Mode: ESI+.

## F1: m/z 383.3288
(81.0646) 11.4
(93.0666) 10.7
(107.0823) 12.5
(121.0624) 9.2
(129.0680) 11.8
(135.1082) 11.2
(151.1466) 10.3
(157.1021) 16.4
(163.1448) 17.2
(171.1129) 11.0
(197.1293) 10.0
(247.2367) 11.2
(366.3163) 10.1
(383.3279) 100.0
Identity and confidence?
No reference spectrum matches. No formula scored well. tR 662 s.

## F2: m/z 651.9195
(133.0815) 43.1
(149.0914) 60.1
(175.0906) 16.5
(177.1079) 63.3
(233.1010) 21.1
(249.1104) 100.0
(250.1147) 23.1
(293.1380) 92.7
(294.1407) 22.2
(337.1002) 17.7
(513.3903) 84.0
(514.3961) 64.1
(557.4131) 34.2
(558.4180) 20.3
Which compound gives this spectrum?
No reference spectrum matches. No formula scored well. Low-mass fragments fit 149.0914 C5H13N2O3+. tR 640 s.

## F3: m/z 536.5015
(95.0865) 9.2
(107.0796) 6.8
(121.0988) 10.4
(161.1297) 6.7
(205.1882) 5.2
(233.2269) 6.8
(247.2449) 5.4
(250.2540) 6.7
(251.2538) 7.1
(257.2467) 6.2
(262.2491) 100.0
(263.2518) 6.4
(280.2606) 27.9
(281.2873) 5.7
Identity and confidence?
Ion formula C34H66NO3+; adduct and structure open. Some main peaks are unassigned, so the spectrum may be mixed. tR 696 s.

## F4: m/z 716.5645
(121.0944) 5.6
(247.2369) 5.7
(262.2511) 26.4 "C18H32N+"
(263.2505) 8.0
(272.2568) 11.3 "C16H34NO2+"
(280.2601) 5.6
(282.2768) 20.9 "C18H36NO+"
(283.2627) 39.6 "C18H35O2+"
(516.4751) 5.8
(518.4926) 7.8 "C34H64NO2+"
(536.5026) 100.0 "C34H66NO3+"
(537.5073) 18.5
(554.5108) 33.3 "C34H68NO4+"
(555.5156) 12.7
Annotation?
Ion C40H78NO9+, likely [M+H]+ of C40H77NO9; structure open. Likely class: Sphingolipids. tR 612 s.

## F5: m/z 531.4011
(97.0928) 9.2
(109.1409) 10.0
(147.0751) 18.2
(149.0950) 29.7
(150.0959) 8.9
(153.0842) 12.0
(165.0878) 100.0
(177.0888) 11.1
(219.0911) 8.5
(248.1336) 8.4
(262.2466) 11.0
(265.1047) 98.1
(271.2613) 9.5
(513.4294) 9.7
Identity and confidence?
Ion formula C33H55O5+; adduct and structure open. tR 654 s.

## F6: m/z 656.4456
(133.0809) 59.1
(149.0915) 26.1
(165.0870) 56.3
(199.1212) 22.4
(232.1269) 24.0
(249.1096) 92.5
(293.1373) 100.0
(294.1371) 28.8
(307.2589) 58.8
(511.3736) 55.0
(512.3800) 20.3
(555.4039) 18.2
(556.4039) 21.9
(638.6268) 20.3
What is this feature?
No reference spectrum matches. No formula scored well. Low-mass fragments fit 149.0915 C5H13N2O3+. tR 607 s.

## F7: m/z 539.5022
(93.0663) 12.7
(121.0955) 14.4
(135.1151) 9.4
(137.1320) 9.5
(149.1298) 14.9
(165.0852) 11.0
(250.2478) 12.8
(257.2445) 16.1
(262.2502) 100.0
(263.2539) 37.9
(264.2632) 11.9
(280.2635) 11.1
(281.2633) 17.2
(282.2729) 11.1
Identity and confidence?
Ion formula C34H67O4+; adduct and structure open. A better scan would help confirm this. Some main peaks are unassigned, so the spectrum may be mixed. tR 697 s.

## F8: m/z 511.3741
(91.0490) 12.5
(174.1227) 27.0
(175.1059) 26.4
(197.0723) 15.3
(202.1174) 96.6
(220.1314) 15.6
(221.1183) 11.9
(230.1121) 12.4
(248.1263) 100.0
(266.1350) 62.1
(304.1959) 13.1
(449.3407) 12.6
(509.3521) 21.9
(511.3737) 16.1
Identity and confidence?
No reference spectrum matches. No formula scored well. Low-mass fragments fit 174.1227 C7H16N3O2+. tR 530 s.

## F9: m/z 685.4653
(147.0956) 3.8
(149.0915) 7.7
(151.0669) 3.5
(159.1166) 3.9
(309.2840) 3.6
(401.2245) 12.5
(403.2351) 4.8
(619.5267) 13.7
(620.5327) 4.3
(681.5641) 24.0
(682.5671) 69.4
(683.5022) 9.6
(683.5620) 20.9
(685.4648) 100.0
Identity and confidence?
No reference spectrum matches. No formula scored well. Low-mass fragments fit 159.1166 C12H15+, 149.0915 C5H13N2O3+. tR 659 s.

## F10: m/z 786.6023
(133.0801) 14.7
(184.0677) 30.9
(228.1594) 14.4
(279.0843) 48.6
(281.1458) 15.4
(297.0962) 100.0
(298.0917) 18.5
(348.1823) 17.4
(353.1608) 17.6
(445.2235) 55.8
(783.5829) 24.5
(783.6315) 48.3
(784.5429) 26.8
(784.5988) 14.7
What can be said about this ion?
Tentative composition C44H85NO8P+. A better scan would help confirm this. tR 722 s.

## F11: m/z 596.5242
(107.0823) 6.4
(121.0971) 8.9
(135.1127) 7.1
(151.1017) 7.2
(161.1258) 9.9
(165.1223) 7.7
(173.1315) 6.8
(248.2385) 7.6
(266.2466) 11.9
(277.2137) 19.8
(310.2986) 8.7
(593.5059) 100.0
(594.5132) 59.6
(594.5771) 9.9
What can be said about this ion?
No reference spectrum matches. No formula scored well. Low-mass fragments fit 173.1315 C13H17+, 165.1223 C6H17N2O3+. tR 781 s.

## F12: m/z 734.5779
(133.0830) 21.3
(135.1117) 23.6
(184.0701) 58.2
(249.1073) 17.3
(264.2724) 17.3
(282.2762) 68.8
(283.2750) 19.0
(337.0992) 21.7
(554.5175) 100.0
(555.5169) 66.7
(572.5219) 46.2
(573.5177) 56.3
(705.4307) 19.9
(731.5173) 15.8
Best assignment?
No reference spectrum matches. No formula scored well. Neutral losses: C6H12O6 to 554.5175. Low-mass fragments fit 135.1117 C5H15N2O2+. tR 603 s.

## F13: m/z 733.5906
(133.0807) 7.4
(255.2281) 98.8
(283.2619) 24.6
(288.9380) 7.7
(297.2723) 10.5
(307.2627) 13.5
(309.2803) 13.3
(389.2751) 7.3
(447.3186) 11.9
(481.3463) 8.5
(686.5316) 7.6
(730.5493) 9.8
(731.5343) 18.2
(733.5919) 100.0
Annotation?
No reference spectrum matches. No formula scored well. tR 746 s.

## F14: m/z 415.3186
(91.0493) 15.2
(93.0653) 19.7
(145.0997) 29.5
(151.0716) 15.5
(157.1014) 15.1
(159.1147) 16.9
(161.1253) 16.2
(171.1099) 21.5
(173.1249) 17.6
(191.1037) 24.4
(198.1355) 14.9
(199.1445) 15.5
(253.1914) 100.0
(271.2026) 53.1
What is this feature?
Ion formula C27H43O3+; adduct and structure open. Some main peaks are unassigned, so the spectrum may be mixed. tR 537 s.

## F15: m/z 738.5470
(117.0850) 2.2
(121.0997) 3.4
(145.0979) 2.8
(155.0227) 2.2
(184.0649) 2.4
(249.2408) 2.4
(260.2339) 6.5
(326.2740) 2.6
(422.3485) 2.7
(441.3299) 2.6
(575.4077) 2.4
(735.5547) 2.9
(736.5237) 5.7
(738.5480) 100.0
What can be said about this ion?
Ion formula C40H77NNaO9+; adduct and structure open. This ion alone may not settle the call. tR 615 s.

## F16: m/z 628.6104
(283.2597) 35.8
(307.2552) 2.8
(308.2924) 13.2 "C20H38NO+"
(309.2953) 2.8
(315.1560) 2.1
(317.1696) 13.4
(319.3062) 2.1
(321.3239) 39.7 "C21H41N2+"
(322.3263) 4.5
(345.2007) 3.2
(625.4959) 17.9
(626.4996) 15.6
(626.6041) 3.0
(628.6124) 100.0 "C41H78N3O+ (precursor)"
Annotation?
Ion C41H78N3O+, likely [M]+ of C41H78N3O; structure open. tR 684 s.
Ranked candidates for C41H78N3O [M]+: 0.43 CCCCCCCCC=CCCCCCCCC(=O)NCC[N+]1(C)CCN=C1CCCCCCCC=CCCCCCCCC; 0.10 CCCCCCCCCCCCCCCC=CC(=O)NCC[N+]1(C)CCN=C1C=CCCCCCCCCCCCCCCC; 0.47 other

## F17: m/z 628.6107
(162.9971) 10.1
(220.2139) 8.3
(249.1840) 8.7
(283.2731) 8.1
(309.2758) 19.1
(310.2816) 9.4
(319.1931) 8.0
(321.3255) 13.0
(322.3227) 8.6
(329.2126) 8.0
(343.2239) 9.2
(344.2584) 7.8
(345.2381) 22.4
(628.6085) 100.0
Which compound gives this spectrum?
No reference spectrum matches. No formula scored well. tR 778 s.

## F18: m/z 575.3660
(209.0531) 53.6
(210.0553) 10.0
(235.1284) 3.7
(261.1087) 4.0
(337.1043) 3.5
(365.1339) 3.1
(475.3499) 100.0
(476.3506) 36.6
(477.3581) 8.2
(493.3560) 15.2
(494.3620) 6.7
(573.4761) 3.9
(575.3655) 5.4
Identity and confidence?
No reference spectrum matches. Tentative formulas, best first: C32H51N2O7+ (80% of fragment height). tR 652 s.

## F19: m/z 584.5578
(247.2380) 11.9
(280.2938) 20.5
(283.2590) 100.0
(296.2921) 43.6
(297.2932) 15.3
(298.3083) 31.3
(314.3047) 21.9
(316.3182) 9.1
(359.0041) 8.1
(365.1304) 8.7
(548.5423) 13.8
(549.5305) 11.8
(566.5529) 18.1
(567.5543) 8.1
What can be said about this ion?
Tentative composition C36H74NO4+. Some main peaks are unassigned, so the spectrum may be mixed. tR 747 s.

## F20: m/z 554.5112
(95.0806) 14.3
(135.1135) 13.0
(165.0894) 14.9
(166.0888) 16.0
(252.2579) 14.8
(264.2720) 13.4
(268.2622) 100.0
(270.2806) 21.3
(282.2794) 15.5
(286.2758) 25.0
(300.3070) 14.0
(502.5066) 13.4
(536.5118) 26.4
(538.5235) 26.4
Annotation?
Tentative composition C34H68NO4+. tR 683 s.

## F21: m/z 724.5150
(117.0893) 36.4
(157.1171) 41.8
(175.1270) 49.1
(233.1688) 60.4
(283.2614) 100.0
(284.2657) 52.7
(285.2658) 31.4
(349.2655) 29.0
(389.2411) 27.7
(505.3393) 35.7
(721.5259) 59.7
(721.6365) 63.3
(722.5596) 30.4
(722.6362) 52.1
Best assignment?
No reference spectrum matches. No formula scored well. tR 613 s.

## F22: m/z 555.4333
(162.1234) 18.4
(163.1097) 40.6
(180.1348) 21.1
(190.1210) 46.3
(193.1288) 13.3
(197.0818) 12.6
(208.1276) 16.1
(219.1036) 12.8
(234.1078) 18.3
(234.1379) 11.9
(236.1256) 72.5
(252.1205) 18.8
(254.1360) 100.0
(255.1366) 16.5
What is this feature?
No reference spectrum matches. No formula scored well. Low-mass fragments fit 162.1234 C6H16N3O2+. tR 575 s.

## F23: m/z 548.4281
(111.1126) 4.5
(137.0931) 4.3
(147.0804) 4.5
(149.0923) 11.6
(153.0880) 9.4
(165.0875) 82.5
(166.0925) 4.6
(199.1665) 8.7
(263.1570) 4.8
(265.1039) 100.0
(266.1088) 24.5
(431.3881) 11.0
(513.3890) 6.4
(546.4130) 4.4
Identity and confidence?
Tentative composition C33H58NO5+. This ion alone may not settle the call. Some main peaks are unassigned, so the spectrum may be mixed. tR 652 s.

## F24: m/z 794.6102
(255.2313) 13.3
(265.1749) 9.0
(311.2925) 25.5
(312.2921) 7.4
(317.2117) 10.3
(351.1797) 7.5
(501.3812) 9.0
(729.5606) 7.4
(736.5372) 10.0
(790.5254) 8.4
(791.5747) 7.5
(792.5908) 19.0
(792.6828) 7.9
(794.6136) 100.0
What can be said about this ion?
Tentative composition C44H85NNaO9+. This ion alone may not settle the call. tR 739 s.

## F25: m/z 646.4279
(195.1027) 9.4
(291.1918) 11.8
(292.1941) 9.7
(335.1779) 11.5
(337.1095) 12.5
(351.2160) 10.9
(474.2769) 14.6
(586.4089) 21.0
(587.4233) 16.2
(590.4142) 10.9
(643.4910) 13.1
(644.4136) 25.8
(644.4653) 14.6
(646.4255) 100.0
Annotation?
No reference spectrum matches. No formula scored well. Neutral losses: C2H4O2 to 586.4089. tR 573 s.

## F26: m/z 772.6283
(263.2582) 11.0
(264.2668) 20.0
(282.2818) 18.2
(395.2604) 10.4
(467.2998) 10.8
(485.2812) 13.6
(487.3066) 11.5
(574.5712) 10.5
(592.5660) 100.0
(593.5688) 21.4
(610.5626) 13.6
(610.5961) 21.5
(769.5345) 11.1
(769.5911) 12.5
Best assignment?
Tentative composition C44H86NO9+. tR 741 s.

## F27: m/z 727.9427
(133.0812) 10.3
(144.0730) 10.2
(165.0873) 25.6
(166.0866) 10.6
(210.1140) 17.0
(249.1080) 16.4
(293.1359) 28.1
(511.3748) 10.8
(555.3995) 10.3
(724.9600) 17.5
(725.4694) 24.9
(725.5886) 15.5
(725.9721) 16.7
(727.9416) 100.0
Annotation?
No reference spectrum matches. No formula scored well. Low-mass fragments fit 166.0866 C9H12NO2+. tR 602 s.

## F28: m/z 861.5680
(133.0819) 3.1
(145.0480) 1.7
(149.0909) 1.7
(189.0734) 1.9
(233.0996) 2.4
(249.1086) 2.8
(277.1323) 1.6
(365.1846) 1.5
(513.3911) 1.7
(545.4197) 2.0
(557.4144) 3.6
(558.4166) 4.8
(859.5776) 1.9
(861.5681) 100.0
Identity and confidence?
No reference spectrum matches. No formula scored well. Low-mass fragments fit 149.0909 C5H13N2O3+. tR 654 s.

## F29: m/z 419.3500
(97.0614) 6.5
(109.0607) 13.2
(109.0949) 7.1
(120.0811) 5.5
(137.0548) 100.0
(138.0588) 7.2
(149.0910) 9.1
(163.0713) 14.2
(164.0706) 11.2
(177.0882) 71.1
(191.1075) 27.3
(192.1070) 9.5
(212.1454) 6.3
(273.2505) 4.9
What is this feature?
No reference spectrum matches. No formula scored well. Low-mass fragments fit 149.0910 C5H13N2O3+, 120.0811 C8H10N+. tR 537 s.

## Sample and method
Source: Homo sapiens
Instrument: maXis
Study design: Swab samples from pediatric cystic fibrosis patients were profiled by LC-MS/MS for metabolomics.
Clinical group: pediatric cystic fibrosis
Method: maXis LC-MS/MS
Title: Pediatric CF samples
